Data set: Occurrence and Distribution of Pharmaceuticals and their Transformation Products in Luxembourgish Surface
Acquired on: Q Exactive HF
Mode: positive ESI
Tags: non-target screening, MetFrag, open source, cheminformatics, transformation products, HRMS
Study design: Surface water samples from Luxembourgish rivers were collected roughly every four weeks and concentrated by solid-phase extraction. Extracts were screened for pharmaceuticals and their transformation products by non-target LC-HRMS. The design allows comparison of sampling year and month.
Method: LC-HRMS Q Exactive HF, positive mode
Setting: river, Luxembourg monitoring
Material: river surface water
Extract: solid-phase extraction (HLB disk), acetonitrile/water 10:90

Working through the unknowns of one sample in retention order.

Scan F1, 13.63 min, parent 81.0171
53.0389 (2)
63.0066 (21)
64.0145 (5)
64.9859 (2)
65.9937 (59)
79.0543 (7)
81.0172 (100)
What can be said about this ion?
Mass differences fit H2O to 63.0066. No formula scored well. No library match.

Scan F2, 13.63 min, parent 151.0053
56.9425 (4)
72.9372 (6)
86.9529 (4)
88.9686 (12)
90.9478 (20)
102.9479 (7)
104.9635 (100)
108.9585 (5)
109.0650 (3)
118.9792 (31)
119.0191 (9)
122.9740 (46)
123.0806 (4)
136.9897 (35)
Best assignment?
Likely inorganic or metal-containing ion. Estimated probability 0.80.

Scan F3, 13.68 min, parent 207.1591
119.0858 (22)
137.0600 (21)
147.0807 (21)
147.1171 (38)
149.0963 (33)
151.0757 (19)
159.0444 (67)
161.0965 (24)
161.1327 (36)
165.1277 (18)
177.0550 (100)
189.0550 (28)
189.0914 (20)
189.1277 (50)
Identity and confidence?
Best ion formula, uncertain: C10H23O4+. This scan alone may not settle the call.

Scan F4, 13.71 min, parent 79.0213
61.0109 (22) (C2H5S+ (loss of H2O))
62.0187 (5)
62.9901 (2)
63.9979 (63)
79.0213 (100) (C2H7OS+ precursor)
Best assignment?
Dimethyl sulfoxide, C[S+](C)[O-]; C2H6OS, [M+H]+. No standard was run. Estimated probability 0.90.
Chance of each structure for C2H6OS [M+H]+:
- Dimethyl sulfoxide, C[S+](C)[O-] (0.90)
- none of these (0.10)

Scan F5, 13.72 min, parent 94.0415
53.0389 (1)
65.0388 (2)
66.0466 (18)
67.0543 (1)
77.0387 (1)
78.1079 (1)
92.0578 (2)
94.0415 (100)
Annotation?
Mass differences fit CO to 66.0466. Low-mass fragments fit 65.0388 C5H5+, 53.0389 C4H5+. No formula scored well. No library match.

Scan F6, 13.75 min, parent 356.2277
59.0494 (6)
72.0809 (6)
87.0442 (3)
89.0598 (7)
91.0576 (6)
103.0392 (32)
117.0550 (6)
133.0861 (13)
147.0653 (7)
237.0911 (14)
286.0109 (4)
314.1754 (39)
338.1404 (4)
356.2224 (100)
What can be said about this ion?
Low-mass fragments fit 117.0550 C5H9O3+, 103.0392 C4H7O3+, 89.0598 C4H9O2+, 87.0442 C4H7O2+, 72.0809 C4H10N+, 59.0494 C3H7O+. No formula scored well. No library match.

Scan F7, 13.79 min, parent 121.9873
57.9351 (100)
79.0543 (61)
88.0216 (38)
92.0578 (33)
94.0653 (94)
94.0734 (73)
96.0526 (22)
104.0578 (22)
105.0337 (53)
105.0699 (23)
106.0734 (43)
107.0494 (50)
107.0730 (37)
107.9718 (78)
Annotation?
No formula scored well. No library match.

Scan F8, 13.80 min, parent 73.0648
53.0389 (3)
55.0545 (100) (C4H7+ (loss of H2O))
58.0416 (3)
73.0649 (65) (C4H9O+ precursor)
Best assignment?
C4H9O+; most likely C4H8O as [M+H]+. No structure assigned. Class: Organooxygen compounds. Estimated probability 0.95.
Chance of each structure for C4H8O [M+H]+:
- Butanone, CCC(C)=O (0.47)
- 2-methylpropanal, CC(C)C=O (0.11)
- none of these (0.42)

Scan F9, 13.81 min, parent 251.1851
57.0338 (10) (C3H5O+)
59.0494 (100) (C3H7O+)
98.9844 (28)
117.0912 (13) (C6H13O2+)
121.1014 (8) (C9H13+)
149.0965 (8) (C10H13O+)
163.1121 (10) (C11H15O+ (loss of CH12O4))
173.0963 (13)
187.1120 (9)
191.1070 (12)
191.1435 (9)
205.1233 (19)
233.1175 (17)
233.1539 (13)
Identity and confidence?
C12H27O5+; most likely C12H26O5 as [M+H]+. No structure assigned. Class: Organooxygen compounds. Estimated probability 0.79.
Chance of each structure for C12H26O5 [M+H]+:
- Tetrapropylene glycol, CC(O)COC(C)COC(C)COC(C)CO (0.49)
- none of these (0.51)

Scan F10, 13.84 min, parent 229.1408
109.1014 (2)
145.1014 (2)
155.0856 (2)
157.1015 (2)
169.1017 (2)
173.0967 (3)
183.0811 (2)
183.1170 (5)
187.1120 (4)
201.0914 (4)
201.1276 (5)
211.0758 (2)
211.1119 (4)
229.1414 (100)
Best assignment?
Best ion formula, uncertain: C10H22NaO4+. This ion alone may not settle the call.

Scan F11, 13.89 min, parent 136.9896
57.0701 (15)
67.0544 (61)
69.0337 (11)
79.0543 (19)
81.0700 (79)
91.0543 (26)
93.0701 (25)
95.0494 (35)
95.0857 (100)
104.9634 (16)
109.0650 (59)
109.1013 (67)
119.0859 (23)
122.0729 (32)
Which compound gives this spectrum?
Mass differences fit CH4O to 104.9634. No formula scored well. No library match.

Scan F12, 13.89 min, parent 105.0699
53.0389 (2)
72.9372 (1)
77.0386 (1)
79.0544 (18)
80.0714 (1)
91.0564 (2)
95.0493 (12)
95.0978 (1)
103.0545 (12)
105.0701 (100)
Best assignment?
Ion formula C8H9+; adduct and structure open.

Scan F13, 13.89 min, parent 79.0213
61.0108 (21) (C2H5S+ (loss of H2O))
62.0187 (5)
62.9901 (2)
63.9979 (62)
79.0212 (100) (C2H7OS+ precursor)
What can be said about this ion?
Dimethyl sulfoxide, C[S+](C)[O-]; C2H6OS, [M+H]+. No standard was run. Estimated probability 0.90.
Chance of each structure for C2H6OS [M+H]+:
- Dimethyl sulfoxide, C[S+](C)[O-] (0.90)
- none of these (0.10)

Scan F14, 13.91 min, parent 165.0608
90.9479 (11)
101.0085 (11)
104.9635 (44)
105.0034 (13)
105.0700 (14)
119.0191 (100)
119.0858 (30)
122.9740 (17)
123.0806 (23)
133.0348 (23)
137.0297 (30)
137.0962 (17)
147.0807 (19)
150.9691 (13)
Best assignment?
Probably not a sample metabolite as such: magnesium adduct ion, MgC4H13O5+. Estimated probability 0.79.

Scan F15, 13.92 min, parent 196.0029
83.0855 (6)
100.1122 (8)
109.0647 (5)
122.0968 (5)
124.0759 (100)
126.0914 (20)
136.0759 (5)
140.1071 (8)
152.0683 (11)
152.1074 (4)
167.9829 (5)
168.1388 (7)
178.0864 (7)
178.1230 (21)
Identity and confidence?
Probably not a sample metabolite as such: iron adduct ion, FeC4H12O5+. This scan alone may not settle the call. Estimated probability 0.95.

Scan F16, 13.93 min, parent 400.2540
59.0494 (16) (C3H7O+)
87.0442 (6) (C4H7O2+)
89.0598 (18) (C4H9O2+)
103.0391 (100) (C4H7O3+)
103.0755 (7) (C5H11O2+)
117.0548 (14) (C5H9O3+)
133.0860 (7) (C6H13O3+)
147.0653 (6) (C6H11O4+)
147.1017 (4)
163.0966 (6) (C7H15O4+)
Annotation?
Tentatively CCOC(=O)COCCOCCOCCOCCOCCOCCOC or a related isomer (C17H34O9, [M+NH4]+). Class: Carboxylic acids and derivatives. Estimated probability 0.51.
Chance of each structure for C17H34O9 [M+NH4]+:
- CCOCCOCCOCCOCCOCCOCCOCC(=O)OC (0.14)
- CCOC(=O)COCCOCCOCCOCCOCCOCCOC (0.12)
- none of these (0.74)

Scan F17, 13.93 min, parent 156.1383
58.0654 (100) (C3H8N+ (loss of C6H10O))
69.0700 (6) (C5H9+ (loss of C4H9NO))
83.0493 (8) (C5H7O+ (loss of C4H11N))
95.0856 (5) (C7H11+ (loss of C2H7NO))
97.0649 (5) (C6H9O+ (loss of C3H9N))
109.9672 (5)
110.0714 (5)
110.0965 (3)
124.0759 (3)
128.1071 (6) (C7H14NO+ (loss of C2H4))
138.0915 (7)
138.9949 (3)
139.0756 (5)
156.1385 (83) (C9H18NO+ precursor)
Which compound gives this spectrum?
C9H18NO+; most likely C9H17NO as [M+H]+. No structure assigned. Estimated probability 0.75.
Chance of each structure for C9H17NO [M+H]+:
- Triacetonamine, CC1(C)CC(=O)CC(C)(C)N1 (0.34)
- none of these (0.66)

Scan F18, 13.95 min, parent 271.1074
180.0811 (100) (C13H10N+ (loss of C2H5NO3))
183.1173 (19) (C14H15+ (loss of CN2O3))
210.0916 (87) (C14H12NO+ (loss of CH3NO2))
211.1124 (21)
211.1487 (19)
225.0916 (16)
225.1282 (32)
229.1225 (15)
243.1383 (28)
253.0980 (15) (C15H13N2O2+ (loss of H2O))
253.1220 (24)
253.1588 (24)
254.0813 (64) (C15H12NO3+ (loss of NH3))
271.1094 (22) (C15H15N2O3+ precursor)
What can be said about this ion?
C15H15N2O3+; most likely C15H14N2O3 as [M+H]+. No structure assigned. Estimated probability 0.88.
Chance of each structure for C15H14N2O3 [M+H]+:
- 10,11-Dihydro-10,11-dihydroxycarbamazepine, NC(=O)N1c2ccccc2C(O)C(O)c2ccccc21 (0.37)
- none of these (0.63)

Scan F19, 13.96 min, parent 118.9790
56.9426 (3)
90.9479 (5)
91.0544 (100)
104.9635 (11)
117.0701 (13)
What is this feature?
No formula scored well. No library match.

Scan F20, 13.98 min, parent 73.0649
53.0389 (3)
55.0545 (100) (C4H7+ (loss of H2O))
58.0416 (4)
73.0649 (52) (C4H9O+ precursor)
Best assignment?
C4H9O+; most likely C4H8O as [M+H]+. No structure assigned. Class: Organooxygen compounds. Estimated probability 0.95.
Chance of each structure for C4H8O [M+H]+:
- Butanone, CCC(C)=O (0.47)
- 2-methylpropanal, CC(C)C=O (0.11)
- none of these (0.42)

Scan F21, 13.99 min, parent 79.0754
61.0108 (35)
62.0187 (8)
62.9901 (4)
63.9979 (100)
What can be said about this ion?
Best ion formula, uncertain: C3H11O2+. This ion alone may not settle the call.

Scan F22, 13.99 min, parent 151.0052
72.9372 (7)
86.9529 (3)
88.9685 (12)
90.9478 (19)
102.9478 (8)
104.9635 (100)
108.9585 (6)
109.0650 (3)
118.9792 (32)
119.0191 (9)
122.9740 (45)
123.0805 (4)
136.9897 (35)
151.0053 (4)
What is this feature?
Likely inorganic or metal-containing ion. Estimated probability 0.80.

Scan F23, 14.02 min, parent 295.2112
59.0494 (100) (C3H7O+)
103.0755 (28) (C5H11O2+)
107.0858 (7) (C8H11+)
117.0915 (8) (C6H13O2+)
163.1122 (10) (C11H15O+)
183.0768 (11)
189.1279 (10)
217.1226 (13)
231.1385 (8)
249.0910 (8)
249.1484 (13)
259.1326 (10)
277.1205 (11)
277.1427 (8)
Identity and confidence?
C14H31O6+; most likely C14H30O6 as [M+H]+. No structure assigned. Estimated probability 0.73.

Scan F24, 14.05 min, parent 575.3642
59.0494 (6) (C3H7O+)
87.0442 (25) (C4H7O2+)
89.0599 (100) (C4H9O2+)
131.0705 (4)
133.0862 (34) (C6H13O3+)
177.1124 (3)
Identity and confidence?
Tentatively OCCOCCOCCOCCOCCOCCCCOCCOCCOCCOCCOCCOCCO or a related isomer (C26H54O13, [M+H]+). Class: Organooxygen compounds. Estimated probability 0.51.

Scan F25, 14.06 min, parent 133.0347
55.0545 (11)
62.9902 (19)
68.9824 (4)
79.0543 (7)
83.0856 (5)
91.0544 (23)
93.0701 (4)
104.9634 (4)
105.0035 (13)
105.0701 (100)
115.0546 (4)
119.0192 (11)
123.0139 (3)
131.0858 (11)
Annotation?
Probably not a sample metabolite as such: magnesium adduct ion, MgC3H9O4+. This scan alone may not settle the call. Estimated probability 0.71.

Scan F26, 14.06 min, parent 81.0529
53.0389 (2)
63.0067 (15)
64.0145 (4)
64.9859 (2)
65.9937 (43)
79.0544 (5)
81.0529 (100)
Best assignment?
Best ion formula, uncertain: C5H6N+. What was isolated is the M+1 isotope of that ion.

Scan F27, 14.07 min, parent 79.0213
61.0108 (22) (C2H5S+ (loss of H2O))
62.0187 (5)
62.9901 (2)
63.9979 (64)
79.0212 (100) (C2H7OS+ precursor)
Annotation?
Dimethyl sulfoxide, C[S+](C)[O-]; C2H6OS, [M+H]+. No standard was run. Estimated probability 0.90.
Chance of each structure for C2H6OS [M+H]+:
- Dimethyl sulfoxide, C[S+](C)[O-] (0.90)
- none of these (0.10)

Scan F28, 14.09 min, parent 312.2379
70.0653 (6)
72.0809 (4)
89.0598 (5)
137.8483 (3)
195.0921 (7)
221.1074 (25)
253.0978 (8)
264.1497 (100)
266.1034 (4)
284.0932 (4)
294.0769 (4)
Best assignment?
Best ion formula, uncertain: C14H34NO6+. This ion alone may not settle the call. Some main peaks are unassigned, so the spectrum may be mixed.

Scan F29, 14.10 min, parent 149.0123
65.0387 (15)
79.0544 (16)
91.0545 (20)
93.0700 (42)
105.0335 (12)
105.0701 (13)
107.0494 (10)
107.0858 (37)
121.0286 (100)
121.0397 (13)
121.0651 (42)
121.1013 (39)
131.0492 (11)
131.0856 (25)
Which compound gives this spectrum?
No formula scored well. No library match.
